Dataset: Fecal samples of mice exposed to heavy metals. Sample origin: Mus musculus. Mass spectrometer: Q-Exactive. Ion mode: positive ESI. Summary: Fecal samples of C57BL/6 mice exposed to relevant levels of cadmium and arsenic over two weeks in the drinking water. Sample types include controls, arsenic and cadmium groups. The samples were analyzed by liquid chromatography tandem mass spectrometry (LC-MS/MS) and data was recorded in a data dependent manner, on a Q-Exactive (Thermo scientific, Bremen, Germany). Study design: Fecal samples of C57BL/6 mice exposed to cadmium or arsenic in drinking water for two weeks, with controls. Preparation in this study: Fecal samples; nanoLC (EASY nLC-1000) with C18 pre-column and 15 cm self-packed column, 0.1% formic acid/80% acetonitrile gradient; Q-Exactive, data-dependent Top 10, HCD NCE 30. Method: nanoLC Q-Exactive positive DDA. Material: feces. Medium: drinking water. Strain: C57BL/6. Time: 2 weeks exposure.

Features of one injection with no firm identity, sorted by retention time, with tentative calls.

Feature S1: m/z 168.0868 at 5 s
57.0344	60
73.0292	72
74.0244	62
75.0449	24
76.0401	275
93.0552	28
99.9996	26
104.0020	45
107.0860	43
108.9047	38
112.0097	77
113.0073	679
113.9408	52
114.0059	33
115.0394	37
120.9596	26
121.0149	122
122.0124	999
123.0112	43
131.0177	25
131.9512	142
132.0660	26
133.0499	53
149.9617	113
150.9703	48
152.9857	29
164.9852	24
Fragments with one fitting formula: 76.0401 C2H6NO2+. No formula scored well. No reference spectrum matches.

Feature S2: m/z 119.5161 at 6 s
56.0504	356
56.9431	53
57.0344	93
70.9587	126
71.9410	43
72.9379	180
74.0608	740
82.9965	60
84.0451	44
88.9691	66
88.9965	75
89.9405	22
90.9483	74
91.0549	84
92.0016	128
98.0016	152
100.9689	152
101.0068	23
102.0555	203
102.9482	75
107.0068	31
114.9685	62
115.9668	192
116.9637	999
No formula scored well. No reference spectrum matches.

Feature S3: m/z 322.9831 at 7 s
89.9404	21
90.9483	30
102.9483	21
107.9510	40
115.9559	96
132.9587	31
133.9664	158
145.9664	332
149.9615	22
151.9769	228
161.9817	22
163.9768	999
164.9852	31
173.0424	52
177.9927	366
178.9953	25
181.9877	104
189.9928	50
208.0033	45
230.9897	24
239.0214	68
Reads as inorganic or metal-containing ion.

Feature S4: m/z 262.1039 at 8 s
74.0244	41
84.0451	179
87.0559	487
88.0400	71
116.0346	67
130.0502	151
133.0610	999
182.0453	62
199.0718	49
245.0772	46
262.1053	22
Precursor loses C5H7NO3 to 133.0610. Likely gamma-Glutamylasparagine, NC(=O)CC(NC(=O)CCC(N)C(=O)O)C(=O)O (C9H15N3O6, [M+H]+).
Chance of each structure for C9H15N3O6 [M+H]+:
- gamma-Glutamylasparagine, NC(=O)CC(NC(=O)CCC(N)C(=O)O)C(=O)O 0.72
- glu-asn, NC(=O)CC(NC(=O)C(N)CCC(=O)O)C(=O)O 0.03
- not listed 0.25

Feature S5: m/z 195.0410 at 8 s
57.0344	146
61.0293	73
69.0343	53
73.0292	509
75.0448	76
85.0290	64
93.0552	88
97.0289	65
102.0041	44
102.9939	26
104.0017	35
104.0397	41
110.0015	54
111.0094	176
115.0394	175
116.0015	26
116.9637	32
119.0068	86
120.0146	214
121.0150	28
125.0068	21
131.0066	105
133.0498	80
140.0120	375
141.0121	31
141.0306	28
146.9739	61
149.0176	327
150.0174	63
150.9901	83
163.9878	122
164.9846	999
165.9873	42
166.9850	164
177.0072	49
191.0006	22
Fragments with one fitting formula: 115.0394 C5H7O3+, 93.0552 C3H9O3+, 75.0448 C3H7O2+, 73.0292 C3H5O2+, 57.0344 C3H5O+. No formula scored well. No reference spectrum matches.

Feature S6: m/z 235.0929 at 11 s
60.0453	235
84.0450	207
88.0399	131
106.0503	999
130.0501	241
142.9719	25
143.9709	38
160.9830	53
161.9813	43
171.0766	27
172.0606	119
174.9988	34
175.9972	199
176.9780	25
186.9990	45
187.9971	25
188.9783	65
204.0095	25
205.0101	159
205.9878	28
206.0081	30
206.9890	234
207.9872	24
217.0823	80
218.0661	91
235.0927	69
Precursor loses C5H7NO3 to 106.0503. Peaks explained: 130.0501 C5H8NO3+, 106.0503 C3H8NO3+, 60.0453 C2H6NO+. Likely NC(CCC(=O)NC(CO)C(=O)O)C(=O)O (C8H14N2O6, [M+H]+). Likely class: Carboxylic acids and derivatives.
Chance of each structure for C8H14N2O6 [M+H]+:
- NC(CCC(=O)NC(CO)C(=O)O)C(=O)O 0.70
- not listed 0.30

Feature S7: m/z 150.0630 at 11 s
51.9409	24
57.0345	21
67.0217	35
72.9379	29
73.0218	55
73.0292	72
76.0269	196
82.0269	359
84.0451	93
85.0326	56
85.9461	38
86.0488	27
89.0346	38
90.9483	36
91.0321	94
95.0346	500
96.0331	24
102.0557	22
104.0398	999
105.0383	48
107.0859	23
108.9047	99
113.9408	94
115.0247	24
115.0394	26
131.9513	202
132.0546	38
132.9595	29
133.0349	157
Fragments with one fitting formula: 84.0451 C4H6NO+, 73.0292 C3H5O2+. No formula scored well. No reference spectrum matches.

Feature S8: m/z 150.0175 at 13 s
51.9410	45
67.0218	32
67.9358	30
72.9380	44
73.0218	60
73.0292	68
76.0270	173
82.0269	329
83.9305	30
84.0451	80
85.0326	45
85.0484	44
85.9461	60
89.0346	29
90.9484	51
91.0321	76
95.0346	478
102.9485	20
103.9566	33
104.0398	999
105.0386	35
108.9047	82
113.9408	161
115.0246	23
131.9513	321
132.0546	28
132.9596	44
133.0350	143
Fragments with one fitting formula: 73.0292 C3H5O2+. No formula scored well. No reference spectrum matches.

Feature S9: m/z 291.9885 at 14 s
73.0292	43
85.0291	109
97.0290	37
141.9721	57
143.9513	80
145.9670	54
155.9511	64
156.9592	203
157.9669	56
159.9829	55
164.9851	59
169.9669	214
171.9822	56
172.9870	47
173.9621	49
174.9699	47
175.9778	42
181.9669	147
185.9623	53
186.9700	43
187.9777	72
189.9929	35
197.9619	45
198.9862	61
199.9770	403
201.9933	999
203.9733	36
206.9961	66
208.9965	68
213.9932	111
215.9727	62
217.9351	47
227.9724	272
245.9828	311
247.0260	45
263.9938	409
Reads as inorganic or metal-containing ion.

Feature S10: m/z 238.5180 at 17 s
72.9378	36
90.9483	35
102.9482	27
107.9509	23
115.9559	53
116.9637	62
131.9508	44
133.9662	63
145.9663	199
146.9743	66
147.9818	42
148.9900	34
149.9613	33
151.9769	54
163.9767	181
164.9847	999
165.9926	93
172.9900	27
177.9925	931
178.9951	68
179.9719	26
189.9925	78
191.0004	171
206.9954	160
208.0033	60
Reads as inorganic or metal-containing ion.

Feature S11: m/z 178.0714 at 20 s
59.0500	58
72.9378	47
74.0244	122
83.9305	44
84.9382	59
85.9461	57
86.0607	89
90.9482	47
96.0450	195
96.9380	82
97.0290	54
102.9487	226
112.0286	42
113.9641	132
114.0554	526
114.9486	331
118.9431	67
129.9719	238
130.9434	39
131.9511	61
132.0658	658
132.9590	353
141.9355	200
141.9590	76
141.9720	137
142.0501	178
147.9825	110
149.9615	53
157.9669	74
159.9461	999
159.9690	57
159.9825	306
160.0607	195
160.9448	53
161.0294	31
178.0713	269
Precursor loses H2O to 160.0607, 2 H2O to 142.0501, CH2O2 to 132.0658, CH2O2 + H2O to 114.0554. Ion C6H12NO5+, likely [M+H]+ of C6H11NO5; structure open.

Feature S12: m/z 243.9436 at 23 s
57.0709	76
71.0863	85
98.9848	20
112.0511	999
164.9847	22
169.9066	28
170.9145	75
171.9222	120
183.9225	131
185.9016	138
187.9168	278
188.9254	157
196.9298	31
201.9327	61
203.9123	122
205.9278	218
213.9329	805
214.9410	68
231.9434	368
Reads as inorganic or metal-containing ion.

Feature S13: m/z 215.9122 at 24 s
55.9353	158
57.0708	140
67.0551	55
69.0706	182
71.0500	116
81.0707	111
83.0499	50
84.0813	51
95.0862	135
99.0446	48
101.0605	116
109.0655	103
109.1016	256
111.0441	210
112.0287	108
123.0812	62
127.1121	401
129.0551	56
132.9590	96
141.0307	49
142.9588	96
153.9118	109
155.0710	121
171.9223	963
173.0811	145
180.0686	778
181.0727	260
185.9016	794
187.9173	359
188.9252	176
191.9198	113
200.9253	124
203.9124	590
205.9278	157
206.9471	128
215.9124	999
Reads as iron adduct ion (FeC2H5O6Cl+).

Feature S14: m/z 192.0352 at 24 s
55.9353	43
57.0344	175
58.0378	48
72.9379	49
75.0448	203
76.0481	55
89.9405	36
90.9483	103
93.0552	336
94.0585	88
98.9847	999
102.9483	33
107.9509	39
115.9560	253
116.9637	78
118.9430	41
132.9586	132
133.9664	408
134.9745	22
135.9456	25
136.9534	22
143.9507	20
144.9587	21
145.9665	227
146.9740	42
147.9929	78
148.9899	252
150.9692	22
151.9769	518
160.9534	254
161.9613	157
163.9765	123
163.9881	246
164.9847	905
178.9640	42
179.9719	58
Reads as inorganic or metal-containing ion.

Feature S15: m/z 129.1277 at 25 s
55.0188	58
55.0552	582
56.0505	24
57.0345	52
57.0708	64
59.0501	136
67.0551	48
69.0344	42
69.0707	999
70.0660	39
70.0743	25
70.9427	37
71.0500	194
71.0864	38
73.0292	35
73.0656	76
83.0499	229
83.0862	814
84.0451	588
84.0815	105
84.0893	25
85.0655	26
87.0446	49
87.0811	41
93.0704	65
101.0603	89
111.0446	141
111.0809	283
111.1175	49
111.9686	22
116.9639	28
Precursor loses C2H6O to 83.0862. Fragments with one fitting formula: 83.0862 C6H11+, 71.0500 C4H7O+, 69.0707 C5H9+, 59.0501 C3H7O+, 55.0552 C4H7+. No formula scored well. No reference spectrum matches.

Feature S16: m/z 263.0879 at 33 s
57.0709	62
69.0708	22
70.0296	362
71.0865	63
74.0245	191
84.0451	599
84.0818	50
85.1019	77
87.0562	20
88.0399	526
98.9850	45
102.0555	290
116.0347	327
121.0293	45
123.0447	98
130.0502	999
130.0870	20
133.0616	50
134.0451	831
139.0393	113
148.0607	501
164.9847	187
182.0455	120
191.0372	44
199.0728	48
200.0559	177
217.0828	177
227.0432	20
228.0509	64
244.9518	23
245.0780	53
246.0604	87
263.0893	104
Precursor loses CH2O2 to 217.0828, C5H7NO3 to 134.0451. Fragment formulas: 134.0451 C4H8NO4+, 130.0502 C5H8NO3+, 84.0451 C4H6NO+. [M+H]+ of C9H14N2O7; best candidate, uncertain: Glutamylaspartate, NC(CCC(=O)NC(CC(=O)O)C(=O)O)C(=O)O. Likely class: Carboxylic acids and derivatives.
Chance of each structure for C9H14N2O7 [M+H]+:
- Glutamylaspartate, NC(CCC(=O)NC(CC(=O)O)C(=O)O)C(=O)O 0.64
- not listed 0.36
